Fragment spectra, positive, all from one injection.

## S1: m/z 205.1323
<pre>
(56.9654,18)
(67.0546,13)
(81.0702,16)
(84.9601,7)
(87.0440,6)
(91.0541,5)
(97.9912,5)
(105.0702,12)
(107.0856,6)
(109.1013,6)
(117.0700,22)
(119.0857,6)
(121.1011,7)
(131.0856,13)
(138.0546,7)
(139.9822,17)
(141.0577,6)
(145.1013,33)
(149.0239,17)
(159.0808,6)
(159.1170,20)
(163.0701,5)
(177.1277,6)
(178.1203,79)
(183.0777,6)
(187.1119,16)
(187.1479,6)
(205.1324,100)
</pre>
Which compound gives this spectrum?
Tentative composition C10H18N2NaO+. Estimated probability 0.61. RT 175 s.
Annotated peaks: 67.0546 C5H7+ loss of C5H11N2NaO | 81.0702 C6H9+ loss of C4H9N2NaO | 91.0541 C7H7+ loss of C3H11N2NaO | 105.0702 C8H9+ loss of C2H9N2NaO | 107.0856 C8H11+ loss of C2H7N2NaO | 109.1013 C8H13+ loss of C2H5N2NaO | 117.0700 C9H9+ loss of CH9N2NaO | 119.0857 C9H11+ loss of CH7N2NaO | 121.1011 C9H13+ loss of CH5N2NaO | 131.0856 C10H11+ loss of H7N2NaO | 178.1203 C9H17NNaO+ loss of HCN | 205.1324 C10H18N2NaO+ (precursor)

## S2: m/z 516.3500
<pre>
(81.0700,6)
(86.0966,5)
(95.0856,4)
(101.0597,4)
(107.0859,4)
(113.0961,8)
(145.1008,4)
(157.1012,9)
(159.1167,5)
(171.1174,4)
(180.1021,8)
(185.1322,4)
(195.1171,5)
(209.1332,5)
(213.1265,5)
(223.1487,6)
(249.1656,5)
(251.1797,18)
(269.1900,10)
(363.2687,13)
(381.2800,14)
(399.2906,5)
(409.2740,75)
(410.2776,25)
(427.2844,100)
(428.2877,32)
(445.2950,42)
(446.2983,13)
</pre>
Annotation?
C27H50NO8+; most likely C27H46O8 as [M+NH4]+. No structure assigned. Likely class: Steroids and steroid derivatives. Estimated probability 0.87. RT 175 s.
Annotated peaks: 81.0700 C6H9+ | 95.0856 C7H11+ | 101.0597 C5H9O2+ | 107.0859 C8H11+ | 113.0961 C7H13O+ | 157.1012 C12H13+ | 159.1167 C12H15+ | 171.1174 C13H15+ | 180.1021 C10H14NO2+ | 195.1171 C15H15+ | 209.1332 C16H17+ | 213.1265 C15H17O+ | 223.1487 C17H19+ | 249.1656 C19H21+ | 251.1797 C19H23+ | 269.1900 C19H25O+ | 381.2800 C26H37O2+ loss of CH13NO6 | 399.2906 C26H39O3+ loss of CH11NO5 | 427.2844 C27H39O4+ loss of H11NO4 | 445.2950 C27H41O5+ loss of H9NO3

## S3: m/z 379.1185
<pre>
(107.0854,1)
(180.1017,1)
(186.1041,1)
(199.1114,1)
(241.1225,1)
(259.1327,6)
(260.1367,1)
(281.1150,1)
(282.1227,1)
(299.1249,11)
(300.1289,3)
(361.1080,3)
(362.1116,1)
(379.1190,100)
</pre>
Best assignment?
Tentative composition C17H24NaO6S+. Estimated probability 0.62. RT 176 s.
Annotated peaks: 107.0854 C8H11+ | 199.1114 C14H15O+ loss of C3H9NaO5S | 299.1249 C16H20NaO4+ loss of CH4O2S | 361.1080 C17H22NaO5S+ loss of H2O | 379.1190 C17H24NaO6S+ (precursor)

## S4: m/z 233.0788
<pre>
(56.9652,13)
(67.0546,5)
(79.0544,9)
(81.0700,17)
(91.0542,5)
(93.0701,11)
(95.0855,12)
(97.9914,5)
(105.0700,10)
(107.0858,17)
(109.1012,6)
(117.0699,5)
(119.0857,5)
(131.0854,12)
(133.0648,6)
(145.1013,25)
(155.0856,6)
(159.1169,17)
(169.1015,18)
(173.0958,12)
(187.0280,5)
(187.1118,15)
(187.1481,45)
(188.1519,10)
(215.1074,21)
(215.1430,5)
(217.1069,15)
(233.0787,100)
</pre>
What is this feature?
C11H14NaO4+; most likely C11H14O4 as [M+Na]+. No structure assigned. RT 176 s.

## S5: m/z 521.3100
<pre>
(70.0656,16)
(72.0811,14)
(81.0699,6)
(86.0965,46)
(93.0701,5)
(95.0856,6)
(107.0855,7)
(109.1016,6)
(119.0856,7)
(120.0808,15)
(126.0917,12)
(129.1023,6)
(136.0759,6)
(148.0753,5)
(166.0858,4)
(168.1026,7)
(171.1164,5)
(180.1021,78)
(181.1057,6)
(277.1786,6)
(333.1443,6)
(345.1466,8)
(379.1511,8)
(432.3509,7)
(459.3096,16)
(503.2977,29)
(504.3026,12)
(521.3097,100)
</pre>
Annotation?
Ranked ion formulas (unconfirmed): C24H45N2O10+, score 0.11. Losses from the precursor: H2O to 503.2977. Small ions: 171.1164 C13H15+, 120.0808 C8H10N+, 119.0856 C9H11+, 109.1016 C8H13+, 107.0855 C8H11+, 95.0856 C7H11+, 93.0701 C7H9+, 86.0965 C5H12N+, 81.0699 C6H9+, 72.0811 C4H10N+, 70.0656 C4H8N+. Possible markers: 120.0808 (phenylalanine immonium), 86.0965 (leucine or isoleucine immonium), 70.0656 (proline immonium). RT 176 s.

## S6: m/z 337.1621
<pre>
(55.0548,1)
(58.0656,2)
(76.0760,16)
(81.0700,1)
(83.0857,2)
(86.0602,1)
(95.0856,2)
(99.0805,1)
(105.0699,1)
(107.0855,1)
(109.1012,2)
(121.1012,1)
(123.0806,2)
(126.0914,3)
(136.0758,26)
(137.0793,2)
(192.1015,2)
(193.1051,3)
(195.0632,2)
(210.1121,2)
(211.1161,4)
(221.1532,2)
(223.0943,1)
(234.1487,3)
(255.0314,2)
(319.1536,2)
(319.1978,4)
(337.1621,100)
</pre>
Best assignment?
The ion is C16H26NaO6+. This scan alone may not settle the call. RT 177 s.

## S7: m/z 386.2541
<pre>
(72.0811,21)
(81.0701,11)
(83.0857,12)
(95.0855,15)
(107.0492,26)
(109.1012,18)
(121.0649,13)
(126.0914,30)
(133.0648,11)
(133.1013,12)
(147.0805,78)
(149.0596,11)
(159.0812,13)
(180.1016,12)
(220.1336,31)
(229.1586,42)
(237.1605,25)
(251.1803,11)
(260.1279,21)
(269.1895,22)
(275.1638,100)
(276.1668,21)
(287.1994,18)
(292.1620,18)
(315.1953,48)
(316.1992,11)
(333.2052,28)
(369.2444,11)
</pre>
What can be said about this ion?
The ion is C20H36NO6+. This scan alone may not settle the call. Estimated probability 0.93. RT 177 s.
Annotated peaks: 81.0701 C6H9+ | 83.0857 C6H11+ | 95.0855 C7H11+ | 107.0492 C7H7O+ | 109.1012 C8H13+ | 121.0649 C8H9O+ | 133.0648 C9H9O+ | 133.1013 C10H13+ | 147.0805 C10H11O+ | 149.0596 C9H9O2+ | 159.0812 C11H11O+ | 180.1016 C10H14NO2+ | 251.1803 C19H23+ loss of CH13NO6 | 269.1895 C19H25O+ loss of CH11NO5 | 275.1638 C17H23O3+ loss of C3H13NO3 | 287.1994 C19H27O2+ loss of CH9NO4 | 315.1953 C20H27O3+ loss of H9NO3 | 333.2052 C20H29O4+ loss of 2 H2O + NH3

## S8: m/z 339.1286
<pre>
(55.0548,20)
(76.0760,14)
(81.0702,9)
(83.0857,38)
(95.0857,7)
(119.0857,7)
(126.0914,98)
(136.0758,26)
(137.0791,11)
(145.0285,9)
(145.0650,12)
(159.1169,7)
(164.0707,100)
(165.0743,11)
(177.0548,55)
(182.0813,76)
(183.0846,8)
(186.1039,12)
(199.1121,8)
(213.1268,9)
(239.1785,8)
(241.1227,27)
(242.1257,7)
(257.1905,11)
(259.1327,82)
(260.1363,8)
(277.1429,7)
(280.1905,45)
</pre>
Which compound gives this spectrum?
Small ions: 119.0857 C9H11+, 95.0857 C7H11+, 83.0857 C6H11+, 81.0702 C6H9+, 76.0760 C3H10NO+, 55.0548 C4H7+. RT 177 s.

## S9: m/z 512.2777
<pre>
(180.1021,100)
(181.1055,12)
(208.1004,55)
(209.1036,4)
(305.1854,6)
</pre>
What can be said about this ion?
Tentative composition C25H42N3O6S+. Estimated probability 0.50. RT 178 s.
Annotated peaks: 180.1021 C10H14NO2+ | 208.1004 C8H18NO3S+ | 305.1854 C17H25N2O3+

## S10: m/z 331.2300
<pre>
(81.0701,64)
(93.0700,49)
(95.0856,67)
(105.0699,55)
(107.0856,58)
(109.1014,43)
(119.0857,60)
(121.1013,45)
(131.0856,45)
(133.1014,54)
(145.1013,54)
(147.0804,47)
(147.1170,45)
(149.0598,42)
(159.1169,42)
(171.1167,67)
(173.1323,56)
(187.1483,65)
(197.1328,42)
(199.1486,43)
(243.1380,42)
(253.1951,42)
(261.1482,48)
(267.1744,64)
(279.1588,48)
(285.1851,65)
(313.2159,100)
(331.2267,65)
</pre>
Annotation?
Small ions: 131.0856 C10H11+, 121.1013 C9H13+, 119.0857 C9H11+, 109.1014 C8H13+, 107.0856 C8H11+, 105.0699 C8H9+, 95.0856 C7H11+, 93.0700 C7H9+, 81.0701 C6H9+. RT 178 s.

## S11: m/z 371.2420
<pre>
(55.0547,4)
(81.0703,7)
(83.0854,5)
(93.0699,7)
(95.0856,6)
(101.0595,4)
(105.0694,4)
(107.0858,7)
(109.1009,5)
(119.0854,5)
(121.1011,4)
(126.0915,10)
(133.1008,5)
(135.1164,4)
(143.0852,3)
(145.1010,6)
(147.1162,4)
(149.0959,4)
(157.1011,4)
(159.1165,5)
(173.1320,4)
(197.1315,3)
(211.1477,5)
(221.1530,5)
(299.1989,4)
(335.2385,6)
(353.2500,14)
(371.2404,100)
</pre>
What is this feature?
Small ions: 159.1165 C12H15+, 157.1011 C12H13+, 145.1010 C11H13+, 143.0852 C11H11+, 135.1164 C10H15+, 133.1008 C10H13+, 121.1011 C9H13+, 119.0854 C9H11+, 109.1009 C8H13+, 107.0858 C8H11+, 105.0694 C8H9+, 95.0856 C7H11+, 93.0699 C7H9+, 83.0854 C6H11+, 81.0703 C6H9+, 55.0547 C4H7+. RT 178 s.

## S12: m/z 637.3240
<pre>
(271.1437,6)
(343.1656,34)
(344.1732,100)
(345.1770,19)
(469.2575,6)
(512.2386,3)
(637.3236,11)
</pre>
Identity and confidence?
C34H45N4O8+; most likely C17H22N2O4 as [2M+H]+. No structure assigned. This ion alone may not settle the call. Estimated probability 0.82. RT 179 s.
Annotated peaks: 271.1437 C16H19N2O2+ | 343.1656 C19H23N2O4+ | 344.1732 C19H24N2O4+• | 637.3236 C34H45N4O8+ (precursor)

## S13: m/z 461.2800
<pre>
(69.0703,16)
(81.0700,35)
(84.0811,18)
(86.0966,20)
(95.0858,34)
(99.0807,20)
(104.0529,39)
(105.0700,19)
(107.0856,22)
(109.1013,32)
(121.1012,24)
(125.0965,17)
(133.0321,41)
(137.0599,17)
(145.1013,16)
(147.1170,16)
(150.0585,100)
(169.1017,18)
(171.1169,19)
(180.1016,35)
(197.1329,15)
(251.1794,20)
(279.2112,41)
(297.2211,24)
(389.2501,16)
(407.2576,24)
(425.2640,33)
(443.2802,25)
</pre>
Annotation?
Small ions: 171.1169 C13H15+, 169.1017 C13H13+, 147.1170 C11H15+, 145.1013 C11H13+, 121.1012 C9H13+, 109.1013 C8H13+, 107.0856 C8H11+, 105.0700 C8H9+, 95.0858 C7H11+, 86.0966 C5H12N+, 84.0811 C5H10N+, 81.0700 C6H9+, 69.0703 C5H9+. Possible markers: 86.0966 (leucine or isoleucine immonium), 84.0811 (lysine or pipecolate immonium). RT 180 s.

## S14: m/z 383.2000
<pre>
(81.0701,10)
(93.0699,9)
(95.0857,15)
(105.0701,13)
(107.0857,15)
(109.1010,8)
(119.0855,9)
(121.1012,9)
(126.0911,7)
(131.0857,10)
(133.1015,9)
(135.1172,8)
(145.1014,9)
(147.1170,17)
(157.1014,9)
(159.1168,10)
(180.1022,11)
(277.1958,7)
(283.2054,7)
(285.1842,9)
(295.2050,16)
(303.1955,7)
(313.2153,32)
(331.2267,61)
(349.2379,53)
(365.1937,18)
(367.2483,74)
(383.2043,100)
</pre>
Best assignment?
Small ions: 159.1168 C12H15+, 157.1014 C12H13+, 147.1170 C11H15+, 145.1014 C11H13+, 135.1172 C10H15+, 133.1015 C10H13+, 131.0857 C10H11+, 121.1012 C9H13+, 119.0855 C9H11+, 109.1010 C8H13+, 107.0857 C8H11+, 105.0701 C8H9+, 95.0857 C7H11+, 93.0699 C7H9+, 81.0701 C6H9+. RT 181 s.

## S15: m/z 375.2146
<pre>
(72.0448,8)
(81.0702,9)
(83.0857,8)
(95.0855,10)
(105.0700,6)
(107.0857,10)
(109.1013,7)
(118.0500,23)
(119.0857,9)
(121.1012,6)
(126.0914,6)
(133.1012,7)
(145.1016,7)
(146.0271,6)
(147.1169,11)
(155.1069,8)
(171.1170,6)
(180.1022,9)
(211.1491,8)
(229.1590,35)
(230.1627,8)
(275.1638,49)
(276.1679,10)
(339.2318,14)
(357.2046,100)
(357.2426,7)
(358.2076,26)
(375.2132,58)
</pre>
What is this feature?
Tentative composition C20H32NaO5+. This scan alone may not settle the call. Estimated probability 0.75. RT 181 s.
Annotated peaks: 81.0702 C6H9+ | 83.0857 C6H11+ | 95.0855 C7H11+ | 105.0700 C8H9+ | 107.0857 C8H11+ | 109.1013 C8H13+ | 119.0857 C9H11+ | 121.1012 C9H13+ | 133.1012 C10H13+ | 145.1016 C11H13+ | 147.1169 C11H15+ | 155.1069 C9H15O2+ | 171.1170 C13H15+ | 229.1590 C16H21O+ loss of C4H11NaO4 | 357.2046 C20H30NaO4+ loss of H2O | 375.2132 C20H32NaO5+ (precursor)

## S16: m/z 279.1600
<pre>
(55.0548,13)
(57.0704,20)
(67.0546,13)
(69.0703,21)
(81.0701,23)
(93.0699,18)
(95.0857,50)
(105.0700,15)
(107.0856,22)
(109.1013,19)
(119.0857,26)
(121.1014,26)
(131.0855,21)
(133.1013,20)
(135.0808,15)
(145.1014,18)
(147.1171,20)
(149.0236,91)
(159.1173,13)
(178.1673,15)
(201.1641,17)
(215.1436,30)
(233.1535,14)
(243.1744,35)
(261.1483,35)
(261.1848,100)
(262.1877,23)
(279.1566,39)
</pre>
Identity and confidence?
C16H23O4+; most likely C16H22O4 as [M+H]+. No structure assigned. Estimated probability 0.85. RT 182 s.
Annotated peaks: 55.0548 C4H7+ | 57.0704 C4H9+ | 67.0546 C5H7+ | 69.0703 C5H9+ | 81.0701 C6H9+ loss of C10H14O4 | 93.0699 C7H9+ loss of C9H14O4 | 95.0857 C7H11+ loss of C9H12O4 | 105.0700 C8H9+ loss of C8H14O4 | 107.0856 C8H11+ loss of C8H12O4 | 109.1013 C8H13+ loss of C8H10O4 | 119.0857 C9H11+ loss of C7H12O4 | 121.1014 C9H13+ loss of C7H10O4 | 131.0855 C10H11+ loss of C6H12O4 | 133.1013 C10H13+ loss of C6H10O4 | 135.0808 C9H11O+ loss of C7H12O3 | 145.1014 C11H13+ loss of C5H10O4 | 147.1171 C11H15+ loss of C5H8O4 | 149.0236 C8H5O3+ loss of C8H18O | 159.1173 C12H15+ loss of C4H8O4 | 201.1641 C15H21+ loss of CH2O4 | 215.1436 C15H19O+ loss of CH2O2 + H2O | 233.1535 C15H21O2+ loss of CH2O2 | 261.1483 C16H21O3+ loss of H2O | 279.1566 C16H23O4+ (precursor)
Chance of each structure for C16H22O4 [M+H]+: 0.20 Dibutyl phthalate, CCCCOC(=O)c1ccccc1C(=O)OCCCC | 0.80 something else

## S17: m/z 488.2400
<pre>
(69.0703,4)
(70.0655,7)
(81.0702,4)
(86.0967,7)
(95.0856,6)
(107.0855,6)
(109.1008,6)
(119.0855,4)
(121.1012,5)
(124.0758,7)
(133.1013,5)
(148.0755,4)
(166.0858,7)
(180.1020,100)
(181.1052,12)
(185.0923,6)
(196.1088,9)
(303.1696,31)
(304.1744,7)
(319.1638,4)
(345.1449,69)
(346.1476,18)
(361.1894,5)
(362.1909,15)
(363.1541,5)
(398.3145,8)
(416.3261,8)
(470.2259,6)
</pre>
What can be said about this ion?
Tentative composition C25H34N3O7+. This scan alone may not settle the call. Estimated probability 0.69. RT 182 s.
Annotated peaks: 70.0655 C4H8N+ | 86.0967 C5H12N+ | 95.0856 C7H11+ | 107.0855 C8H11+ | 109.1008 C8H13+ | 119.0855 C9H11+ | 121.1012 C9H13+ | 124.0758 C7H10NO+ | 133.1013 C10H13+ | 148.0755 C9H10NO+ | 166.0858 C9H12NO2+ | 180.1020 C10H14NO2+ | 185.0923 C8H13N2O3+ | 196.1088 C9H14N3O2+ | 303.1696 C17H23N2O3+ loss of C8H11NO4 | 345.1449 C18H21N2O5+ loss of C7H13NO2 | 361.1894 C23H25N2O2+ loss of C2H9NO5 | 362.1909 C15H28N3O7+ loss of C10H6 | 363.1541 C18H23N2O6+ loss of C7H11NO | 470.2259 C25H32N3O6+ loss of H2O

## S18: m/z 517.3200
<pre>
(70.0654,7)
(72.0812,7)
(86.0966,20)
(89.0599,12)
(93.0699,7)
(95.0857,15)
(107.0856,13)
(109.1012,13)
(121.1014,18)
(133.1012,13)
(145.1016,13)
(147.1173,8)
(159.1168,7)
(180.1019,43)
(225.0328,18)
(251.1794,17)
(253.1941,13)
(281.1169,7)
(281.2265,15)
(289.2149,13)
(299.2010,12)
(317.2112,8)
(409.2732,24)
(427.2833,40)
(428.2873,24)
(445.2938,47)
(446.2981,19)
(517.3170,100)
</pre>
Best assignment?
Small ions: 159.1168 C12H15+, 147.1173 C11H15+, 145.1016 C11H13+, 133.1012 C10H13+, 121.1014 C9H13+, 109.1012 C8H13+, 107.0856 C8H11+, 95.0857 C7H11+, 93.0699 C7H9+, 89.0599 C4H9O2+, 86.0966 C5H12N+, 72.0812 C4H10N+, 70.0654 C4H8N+. Possible markers: 89.0599 (polyethylene glycol unit), 86.0966 (leucine or isoleucine immonium), 70.0654 (proline immonium). RT 183 s.

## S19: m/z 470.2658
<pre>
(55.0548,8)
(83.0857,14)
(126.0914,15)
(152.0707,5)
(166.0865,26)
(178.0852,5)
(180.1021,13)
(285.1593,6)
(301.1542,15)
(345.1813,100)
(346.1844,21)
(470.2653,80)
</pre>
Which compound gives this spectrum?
Small ions: 83.0857 C6H11+, 55.0548 C4H7+. RT 184 s.

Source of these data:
Sample origin: Rattus norvegicus
MS platform: Q Exactive
Material: feces
Study: ONR RatStudy
